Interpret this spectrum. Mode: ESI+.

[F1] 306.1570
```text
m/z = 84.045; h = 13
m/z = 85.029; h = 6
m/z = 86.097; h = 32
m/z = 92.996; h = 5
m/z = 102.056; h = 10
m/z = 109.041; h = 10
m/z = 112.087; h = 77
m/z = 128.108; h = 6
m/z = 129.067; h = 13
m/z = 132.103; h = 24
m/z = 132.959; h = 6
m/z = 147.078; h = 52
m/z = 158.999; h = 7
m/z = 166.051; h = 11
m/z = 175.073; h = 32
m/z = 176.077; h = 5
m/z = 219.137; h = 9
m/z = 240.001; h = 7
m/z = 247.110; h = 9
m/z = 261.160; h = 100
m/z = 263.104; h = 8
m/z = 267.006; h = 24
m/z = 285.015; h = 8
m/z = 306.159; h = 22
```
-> By mass alone: 128.108 C7H14NO+, 102.056 C4H8NO2+, 86.097 C5H12N+, 85.029 C4H5O2+, 84.045 C4H6NO+. Possible markers: 86.097 (leucine or isoleucine immonium). RT = 0.6 min

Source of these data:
Organism: Zea mays
Mass spectrometer: Q-Exactive
Preparation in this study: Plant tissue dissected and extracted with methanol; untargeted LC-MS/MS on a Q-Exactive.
Sample: extract: methanol; material: corn plant tissue; treatment: untreated control
Dataset: Corn-Bacillus Interaction V
